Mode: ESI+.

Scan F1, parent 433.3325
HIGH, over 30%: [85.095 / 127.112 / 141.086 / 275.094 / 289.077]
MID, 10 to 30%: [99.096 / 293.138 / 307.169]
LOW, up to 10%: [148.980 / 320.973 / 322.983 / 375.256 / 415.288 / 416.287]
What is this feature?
Best ion formula, uncertain: C27H45O4+. This scan alone may not settle the call. Some main peaks are unassigned, so the spectrum may be mixed. Retention 14.3 min.

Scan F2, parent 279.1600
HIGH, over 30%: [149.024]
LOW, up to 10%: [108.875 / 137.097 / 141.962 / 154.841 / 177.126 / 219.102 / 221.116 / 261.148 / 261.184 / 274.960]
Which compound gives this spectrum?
Tentatively Dibutyl phthalate, CCCCOC(=O)c1ccccc1C(=O)OCCCC or a related isomer (C16H22O4, [M+H]+). Class: Benzene and substituted derivatives. Retention 14.8 min.
Ranked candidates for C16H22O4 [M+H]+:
Dibutyl phthalate, CCCCOC(=O)c1ccccc1C(=O)OCCCC: 0.51
Diisobutyl phthalate, CC(C)COC(=O)c1ccccc1C(=O)OCC(C)C: 0.07
MEHP, CCCCC(CC)COC(=O)c1ccccc1C(=O)O: 0.05
other: 0.37

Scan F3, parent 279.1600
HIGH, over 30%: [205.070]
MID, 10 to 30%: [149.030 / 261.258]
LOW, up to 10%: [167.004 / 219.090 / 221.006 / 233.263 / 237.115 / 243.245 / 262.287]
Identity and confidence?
Best ion formula, uncertain: C16H23O4+. Some main peaks are unassigned, so the spectrum may be mixed. Retention 14.8 min.

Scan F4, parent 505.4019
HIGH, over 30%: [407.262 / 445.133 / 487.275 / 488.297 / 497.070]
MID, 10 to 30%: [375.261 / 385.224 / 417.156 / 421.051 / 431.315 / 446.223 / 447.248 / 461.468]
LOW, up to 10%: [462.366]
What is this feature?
Best ion formula, uncertain: C30H53N2O4+. This scan alone may not settle the call. Some main peaks are unassigned, so the spectrum may be mixed. Retention 14.6 min.

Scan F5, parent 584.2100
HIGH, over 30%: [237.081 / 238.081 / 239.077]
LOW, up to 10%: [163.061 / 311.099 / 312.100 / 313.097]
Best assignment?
Candidate ion formulas, none certain: C28H35NNaO11+ (score 0.33, explains 100%). Retention 14.2 min.

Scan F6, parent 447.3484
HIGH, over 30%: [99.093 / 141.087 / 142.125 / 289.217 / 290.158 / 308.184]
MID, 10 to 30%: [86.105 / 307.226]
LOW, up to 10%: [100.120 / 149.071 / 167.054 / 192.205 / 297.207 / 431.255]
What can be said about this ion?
Best ion formula, uncertain: C28H47O4+. This scan alone may not settle the call. Some main peaks are unassigned, so the spectrum may be mixed. Retention 15.0 min.

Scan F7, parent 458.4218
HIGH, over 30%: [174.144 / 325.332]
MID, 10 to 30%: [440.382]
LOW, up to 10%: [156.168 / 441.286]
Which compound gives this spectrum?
Composition C27H56NO4+; not identified further. This scan alone may not settle the call. Retention 14.5 min.

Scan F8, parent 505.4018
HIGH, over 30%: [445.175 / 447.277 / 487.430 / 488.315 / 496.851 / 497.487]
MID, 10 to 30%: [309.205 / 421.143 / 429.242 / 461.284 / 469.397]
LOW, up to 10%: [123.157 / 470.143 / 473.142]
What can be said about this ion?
Best ion formula, uncertain: C30H53N2O4+. This scan alone may not settle the call. Some main peaks are unassigned, so the spectrum may be mixed. Retention 14.9 min.

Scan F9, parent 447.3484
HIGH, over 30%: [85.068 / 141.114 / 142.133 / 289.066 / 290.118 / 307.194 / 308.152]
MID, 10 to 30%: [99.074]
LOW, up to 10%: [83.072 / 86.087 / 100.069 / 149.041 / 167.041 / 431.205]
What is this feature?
Best ion formula, uncertain: C28H47O4+. This scan alone may not settle the call. Some main peaks are unassigned, so the spectrum may be mixed. Retention 14.8 min.

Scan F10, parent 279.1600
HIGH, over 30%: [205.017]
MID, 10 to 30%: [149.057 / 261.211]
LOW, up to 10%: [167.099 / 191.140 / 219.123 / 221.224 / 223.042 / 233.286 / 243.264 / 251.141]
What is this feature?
Composition C16H23O4+; not identified further. This scan alone may not settle the call. Some main peaks are unassigned, so the spectrum may be mixed. Retention 14.5 min.

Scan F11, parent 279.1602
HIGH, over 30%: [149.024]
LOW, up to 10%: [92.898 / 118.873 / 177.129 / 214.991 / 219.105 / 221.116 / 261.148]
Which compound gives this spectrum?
[M+H]+ of C16H22O4; probably Dibutyl phthalate, CCCCOC(=O)c1ccccc1C(=O)OCCCC or a near isomer. Class: Benzene and substituted derivatives. Retention 14.6 min.
Ranked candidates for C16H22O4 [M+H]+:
Dibutyl phthalate, CCCCOC(=O)c1ccccc1C(=O)OCCCC: 0.74
Diisobutyl phthalate, CC(C)COC(=O)c1ccccc1C(=O)OCC(C)C: 0.06
other: 0.20

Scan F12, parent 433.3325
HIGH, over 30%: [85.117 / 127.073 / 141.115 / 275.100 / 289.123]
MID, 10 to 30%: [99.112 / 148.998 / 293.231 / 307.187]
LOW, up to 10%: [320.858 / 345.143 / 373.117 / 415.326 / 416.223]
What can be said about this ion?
Best ion formula, uncertain: C27H45O4+. This scan alone may not settle the call. Some main peaks are unassigned, so the spectrum may be mixed. Retention 14.5 min.

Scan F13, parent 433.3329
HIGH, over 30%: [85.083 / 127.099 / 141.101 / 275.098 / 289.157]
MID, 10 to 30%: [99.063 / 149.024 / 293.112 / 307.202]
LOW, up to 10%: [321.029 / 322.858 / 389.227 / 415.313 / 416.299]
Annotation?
Best ion formula, uncertain: C27H45O4+. This scan alone may not settle the call. Some main peaks are unassigned, so the spectrum may be mixed. Retention 14.7 min.

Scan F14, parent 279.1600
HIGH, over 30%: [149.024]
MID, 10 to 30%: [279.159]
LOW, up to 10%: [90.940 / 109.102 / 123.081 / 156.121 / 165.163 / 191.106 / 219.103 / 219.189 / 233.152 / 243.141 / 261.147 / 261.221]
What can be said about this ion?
Tentatively Dibutyl phthalate, CCCCOC(=O)c1ccccc1C(=O)OCCCC or a related isomer (C16H22O4, [M+H]+). Class: Benzene and substituted derivatives. Retention 14.5 min.
Ranked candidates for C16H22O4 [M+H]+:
Dibutyl phthalate, CCCCOC(=O)c1ccccc1C(=O)OCCCC: 0.51
Diisobutyl phthalate, CC(C)COC(=O)c1ccccc1C(=O)OCC(C)C: 0.07
MEHP, CCCCC(CC)COC(=O)c1ccccc1C(=O)O: 0.05
other: 0.37

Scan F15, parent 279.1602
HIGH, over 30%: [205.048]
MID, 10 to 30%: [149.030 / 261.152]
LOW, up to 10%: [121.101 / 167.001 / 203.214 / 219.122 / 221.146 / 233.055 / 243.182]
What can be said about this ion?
Composition C16H23O4+; not identified further. This scan alone may not settle the call. Some main peaks are unassigned, so the spectrum may be mixed. Retention 14.7 min.

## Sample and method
Species: Homo sapiens
Instrument: LTQ Velos ETD
Clinical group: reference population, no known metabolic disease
Method: LC-MS/MS lipidomics, positive mode
Material: cerebrospinal fluid
Study: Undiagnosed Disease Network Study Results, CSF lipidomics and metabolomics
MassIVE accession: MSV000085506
